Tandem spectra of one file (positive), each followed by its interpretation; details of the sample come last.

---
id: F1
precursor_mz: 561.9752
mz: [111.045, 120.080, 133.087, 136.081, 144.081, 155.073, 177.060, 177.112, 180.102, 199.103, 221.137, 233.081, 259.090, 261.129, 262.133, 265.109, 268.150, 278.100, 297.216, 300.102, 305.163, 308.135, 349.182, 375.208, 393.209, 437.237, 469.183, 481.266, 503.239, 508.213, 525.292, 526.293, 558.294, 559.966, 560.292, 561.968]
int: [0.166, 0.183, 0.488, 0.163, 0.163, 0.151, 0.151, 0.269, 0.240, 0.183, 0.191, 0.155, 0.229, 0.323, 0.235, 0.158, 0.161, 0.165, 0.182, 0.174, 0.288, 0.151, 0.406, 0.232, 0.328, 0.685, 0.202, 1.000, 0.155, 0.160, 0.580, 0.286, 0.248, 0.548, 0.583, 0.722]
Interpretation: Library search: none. No formula scored well. Small ions: 144.081 C10H10N+, 111.045 C6H7O2+. Retention 5.3 min.

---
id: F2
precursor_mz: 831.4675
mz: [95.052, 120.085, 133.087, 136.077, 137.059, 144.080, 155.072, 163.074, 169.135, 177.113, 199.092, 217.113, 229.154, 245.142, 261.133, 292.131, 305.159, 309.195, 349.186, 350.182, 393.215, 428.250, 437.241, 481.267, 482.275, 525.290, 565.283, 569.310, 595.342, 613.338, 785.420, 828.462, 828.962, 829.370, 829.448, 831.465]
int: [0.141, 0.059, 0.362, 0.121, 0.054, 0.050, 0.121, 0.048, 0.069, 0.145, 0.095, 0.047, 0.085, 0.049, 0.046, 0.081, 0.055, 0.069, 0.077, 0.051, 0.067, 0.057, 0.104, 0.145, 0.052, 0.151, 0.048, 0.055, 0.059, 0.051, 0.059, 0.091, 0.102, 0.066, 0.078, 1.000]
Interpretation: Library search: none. No formula scored well. Small ions: 169.135 C9H17N2O+, 133.087 C6H13O3+. Retention 5.3 min.

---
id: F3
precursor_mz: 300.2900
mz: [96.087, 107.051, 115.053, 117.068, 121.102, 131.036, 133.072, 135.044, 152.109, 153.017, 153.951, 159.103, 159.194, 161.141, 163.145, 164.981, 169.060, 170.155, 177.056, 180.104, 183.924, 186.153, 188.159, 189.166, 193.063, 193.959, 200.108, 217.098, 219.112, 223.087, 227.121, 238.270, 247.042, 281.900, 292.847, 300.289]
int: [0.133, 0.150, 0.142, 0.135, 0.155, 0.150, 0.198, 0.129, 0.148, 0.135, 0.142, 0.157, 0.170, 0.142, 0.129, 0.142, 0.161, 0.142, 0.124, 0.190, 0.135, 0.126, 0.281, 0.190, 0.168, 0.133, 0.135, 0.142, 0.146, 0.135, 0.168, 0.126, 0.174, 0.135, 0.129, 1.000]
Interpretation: Best ion formula, uncertain: C18H38NO2+. Much of the strong signal is not assigned to this ion. Retention 6.3 min.

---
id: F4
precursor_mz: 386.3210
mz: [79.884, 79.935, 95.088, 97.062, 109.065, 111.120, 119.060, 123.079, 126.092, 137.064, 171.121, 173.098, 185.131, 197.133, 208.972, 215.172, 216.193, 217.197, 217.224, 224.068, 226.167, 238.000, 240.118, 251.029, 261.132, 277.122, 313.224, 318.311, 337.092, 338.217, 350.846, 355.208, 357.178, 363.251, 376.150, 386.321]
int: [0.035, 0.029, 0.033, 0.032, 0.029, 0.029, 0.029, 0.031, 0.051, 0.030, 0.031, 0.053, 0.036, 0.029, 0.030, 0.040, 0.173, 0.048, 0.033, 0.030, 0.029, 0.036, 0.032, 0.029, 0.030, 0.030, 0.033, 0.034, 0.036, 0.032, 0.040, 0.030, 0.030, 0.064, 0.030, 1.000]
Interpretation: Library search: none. No formula scored well. Small ions: 126.092 C7H12NO+, 109.065 C7H9O+. Retention 5.9 min.

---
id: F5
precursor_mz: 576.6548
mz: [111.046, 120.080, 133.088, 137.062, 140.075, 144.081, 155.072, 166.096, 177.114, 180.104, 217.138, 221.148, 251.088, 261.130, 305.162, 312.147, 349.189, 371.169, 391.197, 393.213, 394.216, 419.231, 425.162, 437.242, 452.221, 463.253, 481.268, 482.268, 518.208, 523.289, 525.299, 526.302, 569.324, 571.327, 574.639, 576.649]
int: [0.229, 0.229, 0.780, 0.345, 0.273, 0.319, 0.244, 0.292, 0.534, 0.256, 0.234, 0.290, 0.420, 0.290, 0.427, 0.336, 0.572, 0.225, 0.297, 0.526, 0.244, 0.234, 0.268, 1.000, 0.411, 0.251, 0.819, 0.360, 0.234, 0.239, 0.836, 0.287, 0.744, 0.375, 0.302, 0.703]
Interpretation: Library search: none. No formula scored well. Small ions: 144.081 C10H10N+, 120.080 C8H10N+. Retention 5.4 min.

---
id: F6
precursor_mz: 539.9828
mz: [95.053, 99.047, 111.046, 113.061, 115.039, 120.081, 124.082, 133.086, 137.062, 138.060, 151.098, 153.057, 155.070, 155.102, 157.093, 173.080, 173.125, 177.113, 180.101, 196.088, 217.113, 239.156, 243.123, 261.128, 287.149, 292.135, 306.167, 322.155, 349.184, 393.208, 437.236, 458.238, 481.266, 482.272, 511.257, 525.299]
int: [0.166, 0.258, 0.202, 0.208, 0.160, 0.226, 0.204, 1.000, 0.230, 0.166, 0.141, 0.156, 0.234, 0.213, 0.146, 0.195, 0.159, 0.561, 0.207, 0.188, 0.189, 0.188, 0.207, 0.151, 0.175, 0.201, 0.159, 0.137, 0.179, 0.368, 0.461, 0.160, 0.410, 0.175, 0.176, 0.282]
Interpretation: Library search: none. No formula scored well. Small ions: 120.081 C8H10N+, 115.039 C5H7O3+, 113.061 C6H9O2+. Retention 5.3 min.

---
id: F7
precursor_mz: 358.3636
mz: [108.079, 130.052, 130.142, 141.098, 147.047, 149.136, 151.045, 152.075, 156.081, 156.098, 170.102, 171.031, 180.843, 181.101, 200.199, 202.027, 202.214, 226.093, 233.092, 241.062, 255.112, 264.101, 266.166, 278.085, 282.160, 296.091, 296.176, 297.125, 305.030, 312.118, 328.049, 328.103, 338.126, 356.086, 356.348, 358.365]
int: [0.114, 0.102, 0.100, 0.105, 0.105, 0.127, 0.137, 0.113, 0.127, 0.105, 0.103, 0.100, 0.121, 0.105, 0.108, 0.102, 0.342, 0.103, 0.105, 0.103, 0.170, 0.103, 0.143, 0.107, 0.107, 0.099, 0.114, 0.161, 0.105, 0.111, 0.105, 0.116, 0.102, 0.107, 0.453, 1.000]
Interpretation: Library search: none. No formula scored well. Small ions: 156.081 C11H10N+. Retention 6.0 min.

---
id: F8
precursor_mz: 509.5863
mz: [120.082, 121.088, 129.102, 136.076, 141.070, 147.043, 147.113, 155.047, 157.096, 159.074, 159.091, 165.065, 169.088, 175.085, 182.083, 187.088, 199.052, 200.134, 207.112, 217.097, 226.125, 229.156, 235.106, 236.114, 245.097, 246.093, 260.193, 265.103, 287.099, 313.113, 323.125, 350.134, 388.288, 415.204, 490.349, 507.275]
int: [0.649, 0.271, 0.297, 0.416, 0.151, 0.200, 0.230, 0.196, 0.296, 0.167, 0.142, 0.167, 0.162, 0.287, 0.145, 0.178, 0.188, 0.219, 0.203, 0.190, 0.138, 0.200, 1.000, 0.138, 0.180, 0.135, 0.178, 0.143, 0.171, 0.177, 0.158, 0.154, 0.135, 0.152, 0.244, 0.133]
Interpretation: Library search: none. No formula scored well. Small ions: 141.070 C11H9+. Retention 4.2 min.

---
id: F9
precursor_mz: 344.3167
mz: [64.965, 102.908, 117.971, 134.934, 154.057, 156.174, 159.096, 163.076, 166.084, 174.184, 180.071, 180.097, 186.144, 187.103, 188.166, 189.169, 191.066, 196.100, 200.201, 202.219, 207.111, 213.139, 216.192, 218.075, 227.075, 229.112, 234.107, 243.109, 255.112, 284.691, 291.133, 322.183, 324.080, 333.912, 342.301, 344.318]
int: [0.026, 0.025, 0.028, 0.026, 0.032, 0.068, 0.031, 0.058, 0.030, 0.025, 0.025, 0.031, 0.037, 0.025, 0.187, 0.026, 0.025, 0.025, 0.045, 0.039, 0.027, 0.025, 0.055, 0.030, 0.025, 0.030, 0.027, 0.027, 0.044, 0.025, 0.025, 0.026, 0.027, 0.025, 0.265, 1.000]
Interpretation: Best ion formula, uncertain: C20H42NO3+. Retention 5.1 min.

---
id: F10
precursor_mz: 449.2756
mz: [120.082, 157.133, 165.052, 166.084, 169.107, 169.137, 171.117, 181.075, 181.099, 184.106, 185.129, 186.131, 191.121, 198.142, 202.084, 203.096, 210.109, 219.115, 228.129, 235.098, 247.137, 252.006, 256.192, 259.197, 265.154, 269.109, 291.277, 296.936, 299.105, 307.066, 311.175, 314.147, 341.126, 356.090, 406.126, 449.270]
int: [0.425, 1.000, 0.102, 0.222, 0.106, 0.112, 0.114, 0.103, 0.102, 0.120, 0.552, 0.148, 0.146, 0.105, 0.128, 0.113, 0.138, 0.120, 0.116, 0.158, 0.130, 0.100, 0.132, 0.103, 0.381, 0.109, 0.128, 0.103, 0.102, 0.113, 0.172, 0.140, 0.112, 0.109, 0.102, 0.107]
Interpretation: Best ion formula, uncertain: C23H37N4O5+. Confidence 0.55. Retention 4.4 min.
Peak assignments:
- 157.133 C8H17N2O+
- 165.052 C7H7N3O2+•
- 171.117 C13H15+
- 181.075 C12H9N2+
- 185.129 C9H17N2O2+
- 198.142 C15H18+•
- 203.096 C12H13NO2+•
- 210.109 C6H16N3O5+
- 256.192 C14H26NO3+ (C9H11N3O2 lost)
- 265.154 C14H21N2O3+ (C9H16N2O2 lost)
- 311.175 C16H25NO5+•

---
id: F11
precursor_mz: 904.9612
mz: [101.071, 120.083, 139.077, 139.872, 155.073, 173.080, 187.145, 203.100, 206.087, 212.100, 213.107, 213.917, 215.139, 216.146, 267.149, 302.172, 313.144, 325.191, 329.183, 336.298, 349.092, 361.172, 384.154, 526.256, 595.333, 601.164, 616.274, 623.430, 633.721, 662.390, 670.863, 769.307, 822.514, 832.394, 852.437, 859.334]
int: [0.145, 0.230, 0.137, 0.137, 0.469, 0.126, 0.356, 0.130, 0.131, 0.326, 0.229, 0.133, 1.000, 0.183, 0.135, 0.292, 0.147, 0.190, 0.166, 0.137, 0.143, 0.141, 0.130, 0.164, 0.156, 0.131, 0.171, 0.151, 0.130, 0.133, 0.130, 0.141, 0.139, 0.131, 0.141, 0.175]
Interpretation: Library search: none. No formula scored well. Small ions: 139.077 C8H11O2+, 101.071 C4H9N2O+. Retention 6.9 min.

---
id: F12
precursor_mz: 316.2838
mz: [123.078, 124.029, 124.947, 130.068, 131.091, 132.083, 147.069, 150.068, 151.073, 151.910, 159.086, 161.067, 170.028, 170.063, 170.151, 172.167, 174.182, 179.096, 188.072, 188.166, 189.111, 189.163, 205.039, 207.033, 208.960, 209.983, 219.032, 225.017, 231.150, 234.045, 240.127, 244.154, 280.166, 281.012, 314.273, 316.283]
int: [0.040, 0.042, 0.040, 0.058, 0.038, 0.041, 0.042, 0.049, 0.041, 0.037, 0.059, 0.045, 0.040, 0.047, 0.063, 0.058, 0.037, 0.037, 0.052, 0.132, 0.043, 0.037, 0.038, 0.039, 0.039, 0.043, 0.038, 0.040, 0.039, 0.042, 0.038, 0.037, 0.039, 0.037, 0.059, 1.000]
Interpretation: Best ion formula, uncertain: C18H38NO3+. Retention 4.2 min.

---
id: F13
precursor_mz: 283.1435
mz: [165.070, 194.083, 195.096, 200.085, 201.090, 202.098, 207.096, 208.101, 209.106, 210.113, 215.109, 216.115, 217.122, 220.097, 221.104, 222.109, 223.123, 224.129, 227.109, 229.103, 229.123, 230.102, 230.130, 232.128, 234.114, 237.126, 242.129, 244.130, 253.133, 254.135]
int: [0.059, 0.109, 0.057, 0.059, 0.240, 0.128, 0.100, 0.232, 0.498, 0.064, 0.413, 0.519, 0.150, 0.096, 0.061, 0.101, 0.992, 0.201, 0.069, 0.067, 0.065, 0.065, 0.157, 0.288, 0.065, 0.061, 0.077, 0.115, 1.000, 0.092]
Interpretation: Best ion formula, uncertain: C17H19N2O2+. Confidence 0.68. Retention 11.2 min.
Peak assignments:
- 165.070 C13H9+ (C4H10N2O2 lost)
- 194.083 C13H10N2+•
- 201.090 C13H13O2+ (C4H6N2 lost)
- 202.098 C13H14O2+•
- 208.101 C14H12N2+•
- 216.115 C14H16O2+•
- 217.122 C14H17O2+ (C3H2N2 lost)
- 223.123 C15H15N2+ (C2H4O2 lost)
- 229.123 C15H17O2+ (C2H2N2 lost)
- 230.130 C15H18O2+•
- 253.133 C16H17N2O+ (CH2O lost)

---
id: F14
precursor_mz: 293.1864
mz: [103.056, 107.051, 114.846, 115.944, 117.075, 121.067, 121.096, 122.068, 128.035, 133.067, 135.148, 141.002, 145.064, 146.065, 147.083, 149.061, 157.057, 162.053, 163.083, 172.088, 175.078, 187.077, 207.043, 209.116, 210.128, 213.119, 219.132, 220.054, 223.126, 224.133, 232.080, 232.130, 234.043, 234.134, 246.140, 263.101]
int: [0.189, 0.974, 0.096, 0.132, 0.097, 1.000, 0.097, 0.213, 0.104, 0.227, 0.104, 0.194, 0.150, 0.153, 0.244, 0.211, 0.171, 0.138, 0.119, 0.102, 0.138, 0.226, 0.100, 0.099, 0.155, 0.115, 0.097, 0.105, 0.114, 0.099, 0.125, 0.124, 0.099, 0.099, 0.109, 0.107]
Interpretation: Likely formula C16H24N2O3 ([M+H]+, ion C16H25N2O3+). Much of the strong signal is not assigned to this ion. Retention 6.7 min.

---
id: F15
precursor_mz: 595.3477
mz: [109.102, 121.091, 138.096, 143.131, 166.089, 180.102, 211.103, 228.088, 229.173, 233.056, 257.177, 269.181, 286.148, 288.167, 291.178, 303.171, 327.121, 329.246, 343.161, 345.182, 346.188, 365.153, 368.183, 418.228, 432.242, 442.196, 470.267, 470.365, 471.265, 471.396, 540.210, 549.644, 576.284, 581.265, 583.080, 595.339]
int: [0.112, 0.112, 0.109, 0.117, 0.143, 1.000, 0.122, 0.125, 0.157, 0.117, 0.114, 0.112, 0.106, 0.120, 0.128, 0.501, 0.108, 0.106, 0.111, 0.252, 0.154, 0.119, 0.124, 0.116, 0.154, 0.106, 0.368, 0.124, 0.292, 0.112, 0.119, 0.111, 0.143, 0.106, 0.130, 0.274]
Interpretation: Best ion formula, uncertain: C33H47N4O6+. Class: Tetrapyrroles and derivatives. Confidence 0.53. Retention 7.0 min.
Peak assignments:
- 109.102 C8H13+
- 180.102 C10H14NO2+
- 211.103 C5H15N4O5+
- 228.088 C10H14NO5+
- 233.056 C11H9N2O4+
- 269.181 C9H25N4O5+
- 286.148 C20H18N2+•
- 303.171 C17H23N2O3+
- 343.161 C14H23N4O6+
- 345.182 C19H25N2O4+
- 346.188 C19H26N2O4+•
- 442.196 C23H28N3O6+ (C10H19N lost)
- 471.265 C30H35N2O3+ (C3H12N2O3 lost)

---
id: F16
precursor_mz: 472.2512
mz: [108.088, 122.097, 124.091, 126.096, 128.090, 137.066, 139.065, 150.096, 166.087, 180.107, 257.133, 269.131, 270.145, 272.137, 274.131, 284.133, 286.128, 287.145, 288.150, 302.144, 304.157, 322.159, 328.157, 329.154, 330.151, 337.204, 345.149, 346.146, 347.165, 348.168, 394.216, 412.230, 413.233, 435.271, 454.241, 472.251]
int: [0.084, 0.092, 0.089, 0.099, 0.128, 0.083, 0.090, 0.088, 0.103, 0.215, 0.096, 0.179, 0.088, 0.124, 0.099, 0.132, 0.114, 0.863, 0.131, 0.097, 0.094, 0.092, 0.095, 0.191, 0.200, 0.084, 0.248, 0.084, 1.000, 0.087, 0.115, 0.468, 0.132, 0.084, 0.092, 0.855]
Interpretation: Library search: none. No formula scored well. Losses from the precursor: C2H4O2 to 412.230. Small ions: 122.097 C8H12N+. Retention 5.8 min.

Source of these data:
Organism: Homo sapiens
Acquired on: maXis
Study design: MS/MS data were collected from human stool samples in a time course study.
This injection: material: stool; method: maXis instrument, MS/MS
Data set: Human Stool Study from Human Stool
